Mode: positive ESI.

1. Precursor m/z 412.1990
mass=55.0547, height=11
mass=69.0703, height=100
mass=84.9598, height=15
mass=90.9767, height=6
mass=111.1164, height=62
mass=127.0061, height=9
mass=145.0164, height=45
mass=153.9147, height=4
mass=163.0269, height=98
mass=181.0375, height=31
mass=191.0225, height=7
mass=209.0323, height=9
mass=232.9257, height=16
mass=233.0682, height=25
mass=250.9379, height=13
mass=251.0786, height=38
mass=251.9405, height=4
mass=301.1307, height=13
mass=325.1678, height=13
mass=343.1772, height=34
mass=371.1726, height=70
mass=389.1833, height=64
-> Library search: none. Ranked ion formulas (unconfirmed): C26H26N3O2+ 0.09. Retention time: 308 s.

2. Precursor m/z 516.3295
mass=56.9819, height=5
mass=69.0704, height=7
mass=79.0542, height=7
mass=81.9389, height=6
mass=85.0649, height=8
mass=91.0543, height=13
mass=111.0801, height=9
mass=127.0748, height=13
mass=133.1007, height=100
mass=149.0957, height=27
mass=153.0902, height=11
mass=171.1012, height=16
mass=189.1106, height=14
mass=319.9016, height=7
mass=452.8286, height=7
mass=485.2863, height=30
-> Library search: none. Ranked ion formulas (unconfirmed): C30H46NO6+ 0.32. Precursor loses CH5N to 485.2863. Retention time: 329 s.

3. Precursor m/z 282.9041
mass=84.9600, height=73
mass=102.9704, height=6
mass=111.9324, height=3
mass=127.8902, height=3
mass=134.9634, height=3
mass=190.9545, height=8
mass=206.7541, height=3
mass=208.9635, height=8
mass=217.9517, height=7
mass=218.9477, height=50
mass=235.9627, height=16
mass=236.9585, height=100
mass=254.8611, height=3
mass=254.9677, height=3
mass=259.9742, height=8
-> Likely inorganic or metal-containing ion. Retention time: 339 s.

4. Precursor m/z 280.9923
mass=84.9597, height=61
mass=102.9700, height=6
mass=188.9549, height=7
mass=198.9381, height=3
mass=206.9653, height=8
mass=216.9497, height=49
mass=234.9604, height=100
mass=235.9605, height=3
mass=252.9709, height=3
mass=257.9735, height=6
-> Likely inorganic or metal-containing ion. Retention time: 281 s.

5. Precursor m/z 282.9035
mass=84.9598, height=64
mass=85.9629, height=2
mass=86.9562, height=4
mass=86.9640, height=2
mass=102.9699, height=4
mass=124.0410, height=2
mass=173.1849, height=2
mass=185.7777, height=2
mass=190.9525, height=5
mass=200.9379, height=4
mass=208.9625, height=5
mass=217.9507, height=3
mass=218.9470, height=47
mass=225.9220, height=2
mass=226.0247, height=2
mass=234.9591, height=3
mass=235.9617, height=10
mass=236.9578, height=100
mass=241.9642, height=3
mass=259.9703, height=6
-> Likely inorganic or metal-containing ion. Retention time: 290 s.

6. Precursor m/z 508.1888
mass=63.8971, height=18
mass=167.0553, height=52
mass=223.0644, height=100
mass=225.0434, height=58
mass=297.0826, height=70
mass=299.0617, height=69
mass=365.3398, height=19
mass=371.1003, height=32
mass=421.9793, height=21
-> Likely siloxane background ion. Retention time: 332 s.

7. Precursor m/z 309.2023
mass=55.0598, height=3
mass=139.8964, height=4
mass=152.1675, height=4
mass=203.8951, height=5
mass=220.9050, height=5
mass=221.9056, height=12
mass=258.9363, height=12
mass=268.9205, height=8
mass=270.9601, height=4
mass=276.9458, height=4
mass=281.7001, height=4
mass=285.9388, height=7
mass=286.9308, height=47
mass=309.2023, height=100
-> Ion formula C16H30NaO4+; adduct and structure open. Another ion of the same compound would help confirm this. Retention time: 310 s.

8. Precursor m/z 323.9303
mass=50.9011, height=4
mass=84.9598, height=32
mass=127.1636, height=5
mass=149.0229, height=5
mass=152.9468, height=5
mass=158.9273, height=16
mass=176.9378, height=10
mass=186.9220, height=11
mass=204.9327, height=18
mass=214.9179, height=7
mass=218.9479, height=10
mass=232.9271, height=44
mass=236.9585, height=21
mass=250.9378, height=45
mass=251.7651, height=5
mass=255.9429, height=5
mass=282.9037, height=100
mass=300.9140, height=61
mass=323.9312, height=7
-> Likely inorganic or metal-containing ion. Retention time: 317 s.

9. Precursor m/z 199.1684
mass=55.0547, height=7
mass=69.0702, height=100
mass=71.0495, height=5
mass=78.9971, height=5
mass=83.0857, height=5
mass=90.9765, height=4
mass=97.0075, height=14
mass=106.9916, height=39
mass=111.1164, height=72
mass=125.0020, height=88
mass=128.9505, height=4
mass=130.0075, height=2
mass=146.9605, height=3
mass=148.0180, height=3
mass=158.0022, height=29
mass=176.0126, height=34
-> Ion C12H23O2+, likely [M+H]+ of C12H22O2; structure open. Much of the strong signal is not assigned to this ion. Retention time: 308 s.

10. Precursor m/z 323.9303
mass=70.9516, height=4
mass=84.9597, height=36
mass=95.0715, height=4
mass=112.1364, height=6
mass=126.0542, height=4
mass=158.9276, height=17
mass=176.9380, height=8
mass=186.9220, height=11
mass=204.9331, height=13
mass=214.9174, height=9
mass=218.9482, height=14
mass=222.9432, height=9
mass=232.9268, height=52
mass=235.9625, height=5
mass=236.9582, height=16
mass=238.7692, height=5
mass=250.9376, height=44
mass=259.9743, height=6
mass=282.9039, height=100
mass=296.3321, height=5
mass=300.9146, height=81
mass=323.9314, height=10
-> Likely inorganic or metal-containing ion. Retention time: 285 s.

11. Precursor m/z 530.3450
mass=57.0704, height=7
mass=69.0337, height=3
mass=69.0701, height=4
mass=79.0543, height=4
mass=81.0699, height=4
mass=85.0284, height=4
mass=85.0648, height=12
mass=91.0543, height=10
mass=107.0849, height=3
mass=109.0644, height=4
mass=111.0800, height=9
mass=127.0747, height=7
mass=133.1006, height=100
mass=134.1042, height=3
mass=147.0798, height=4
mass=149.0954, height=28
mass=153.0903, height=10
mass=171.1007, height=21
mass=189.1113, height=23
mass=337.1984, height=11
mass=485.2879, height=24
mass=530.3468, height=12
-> Ion C31H48NO6+, likely [M+NH4]+ of C31H44O6; structure open. Class: Benzene and substituted derivatives. Retention time: 329 s.
Peaks: 57.0704 C4H9+; 69.0701 C5H9+; 85.0648 C5H9O+; 91.0543 C7H7+; 109.0644 C7H9O+; 111.0800 C7H11O+; 127.0747 C7H11O2+; 133.1006 C10H13+; 147.0798 C10H11O+; 149.0954 C10H13O+; 153.0903 C9H13O2+; 171.1007 C9H15O3+; 189.1113 C9H17O4+; 337.1984 C19H29O5+; 485.2879 C29H41O6+; 530.3468 C31H48NO6+ precursor

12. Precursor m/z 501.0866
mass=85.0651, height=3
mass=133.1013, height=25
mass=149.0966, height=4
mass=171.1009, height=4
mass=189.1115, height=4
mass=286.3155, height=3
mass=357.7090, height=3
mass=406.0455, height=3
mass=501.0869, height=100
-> Ion formula probably C23H21F3KN2O3S+. Another ion of the same compound would help confirm this. Retention time: 332 s.
Peaks: 85.0651 C5H9O+; 171.1009 C9H15O3+; 501.0869 C23H21F3KN2O3S+ precursor

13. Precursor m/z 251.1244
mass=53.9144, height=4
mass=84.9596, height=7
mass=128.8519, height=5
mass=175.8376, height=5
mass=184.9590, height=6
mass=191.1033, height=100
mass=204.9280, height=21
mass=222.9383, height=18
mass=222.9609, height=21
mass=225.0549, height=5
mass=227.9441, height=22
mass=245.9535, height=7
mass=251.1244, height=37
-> Ion formula probably C12H20NaO4+. Retention time: 271 s.
Peaks: 191.1033 C10H16NaO2+; 251.1244 C12H20NaO4+ precursor

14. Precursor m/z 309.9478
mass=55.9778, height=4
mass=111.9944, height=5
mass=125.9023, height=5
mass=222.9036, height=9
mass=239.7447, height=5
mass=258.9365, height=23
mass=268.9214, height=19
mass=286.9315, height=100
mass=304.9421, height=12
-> Likely inorganic or metal-containing ion. Retention time: 311 s.

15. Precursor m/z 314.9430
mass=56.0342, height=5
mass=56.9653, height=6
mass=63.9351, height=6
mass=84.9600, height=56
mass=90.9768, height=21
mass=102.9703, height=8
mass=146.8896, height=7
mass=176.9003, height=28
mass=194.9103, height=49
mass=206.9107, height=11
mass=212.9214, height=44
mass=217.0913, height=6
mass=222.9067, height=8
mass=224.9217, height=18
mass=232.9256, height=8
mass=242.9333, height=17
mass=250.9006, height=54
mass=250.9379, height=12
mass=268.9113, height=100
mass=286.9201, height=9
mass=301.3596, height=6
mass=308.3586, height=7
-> Likely inorganic or metal-containing ion. Retention time: 339 s.

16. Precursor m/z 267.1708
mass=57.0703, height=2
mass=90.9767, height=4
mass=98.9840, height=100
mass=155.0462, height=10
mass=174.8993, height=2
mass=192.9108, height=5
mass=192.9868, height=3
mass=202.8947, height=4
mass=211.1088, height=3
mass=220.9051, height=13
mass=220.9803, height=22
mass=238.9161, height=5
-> [M+H]+ of C12H27O4P; a weak lead is Tributyl phosphate, CCCCOP(=O)(OCCCC)OCCCC or something close to it. Class: Organic phosphoric acids and derivatives. Retention time: 261 s.
Structure candidates for C12H27O4P [M+H]+, most likely first: Tributyl phosphate, CCCCOP(=O)(OCCCC)OCCCC, p=0.46; Triisobutyl phosphate, CC(C)COP(=O)(OCC(C)C)OCC(C)C, p=0.04; not listed, p=0.50
Peaks: 98.9840 H4O4P+; 155.0462 C4H12O4P+

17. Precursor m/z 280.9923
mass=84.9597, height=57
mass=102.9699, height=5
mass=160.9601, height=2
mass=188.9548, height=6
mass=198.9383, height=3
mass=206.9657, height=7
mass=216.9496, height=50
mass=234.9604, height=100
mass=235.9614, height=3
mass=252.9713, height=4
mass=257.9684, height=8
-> Likely inorganic or metal-containing ion. Retention time: 246 s.

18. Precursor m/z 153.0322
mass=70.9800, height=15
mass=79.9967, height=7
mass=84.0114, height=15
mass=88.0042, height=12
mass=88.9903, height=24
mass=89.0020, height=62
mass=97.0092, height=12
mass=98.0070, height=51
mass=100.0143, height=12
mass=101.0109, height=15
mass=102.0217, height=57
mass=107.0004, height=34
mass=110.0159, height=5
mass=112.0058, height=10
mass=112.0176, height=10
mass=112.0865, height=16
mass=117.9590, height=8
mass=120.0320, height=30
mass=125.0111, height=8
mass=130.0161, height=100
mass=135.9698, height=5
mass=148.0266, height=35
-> Reads as magnesium adduct ion (MgC5H9N2S+). Retention time: 284 s.

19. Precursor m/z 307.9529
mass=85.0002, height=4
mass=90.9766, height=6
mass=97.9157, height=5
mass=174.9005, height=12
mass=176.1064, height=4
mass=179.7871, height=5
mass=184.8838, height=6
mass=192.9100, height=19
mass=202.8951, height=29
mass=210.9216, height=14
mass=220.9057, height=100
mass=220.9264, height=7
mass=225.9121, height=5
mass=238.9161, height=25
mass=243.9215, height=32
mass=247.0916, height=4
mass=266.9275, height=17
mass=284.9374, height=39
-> Likely inorganic or metal-containing ion. Retention time: 337 s.

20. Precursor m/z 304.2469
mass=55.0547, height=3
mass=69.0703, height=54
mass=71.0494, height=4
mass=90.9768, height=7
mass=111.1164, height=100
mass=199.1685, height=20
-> Likely 2,2,4-Trimethyl-1,3-pentadienol diisobutyrate, CC(C)C(=O)OCC(C)(C)C(OC(=O)C(C)C)C(C)C (C16H30O4, [M+NH4]+). Class: Carboxylic acids and derivatives. Retention time: 309 s.
Structure candidates for C16H30O4 [M+NH4]+, most likely first: 2,2,4-Trimethyl-1,3-pentadienol diisobutyrate, CC(C)C(=O)OCC(C)(C)C(OC(=O)C(C)C)C(C)C, p=0.87; (3-butanoyloxy-2,2,4-trimethylpentyl) butanoate, CCCC(=O)OCC(C)(C)C(OC(=O)CCC)C(C)C, p=0.04; not listed, p=0.09
Peaks: 69.0703 C5H9+; 111.1164 C8H15+; 199.1685 C12H23O2+

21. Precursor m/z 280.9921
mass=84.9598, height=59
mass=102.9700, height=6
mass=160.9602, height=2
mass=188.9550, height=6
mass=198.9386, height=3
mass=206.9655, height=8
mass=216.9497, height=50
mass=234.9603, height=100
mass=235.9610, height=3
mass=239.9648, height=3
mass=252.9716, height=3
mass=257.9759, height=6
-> Likely inorganic or metal-containing ion. Retention time: 324 s.

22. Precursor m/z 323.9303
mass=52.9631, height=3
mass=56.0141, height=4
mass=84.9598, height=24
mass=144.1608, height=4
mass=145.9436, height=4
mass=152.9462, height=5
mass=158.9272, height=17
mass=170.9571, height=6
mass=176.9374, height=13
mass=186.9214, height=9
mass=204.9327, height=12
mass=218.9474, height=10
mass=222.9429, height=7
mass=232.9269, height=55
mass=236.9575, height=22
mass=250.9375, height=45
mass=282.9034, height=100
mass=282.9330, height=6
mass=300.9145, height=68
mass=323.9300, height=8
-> Likely inorganic or metal-containing ion. Retention time: 257 s.

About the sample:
Sample origin: Homo sapiens
Treatment: metformin
Method: positive mode LC-MS, Q Exactive
Material: cancer cell extract
Project: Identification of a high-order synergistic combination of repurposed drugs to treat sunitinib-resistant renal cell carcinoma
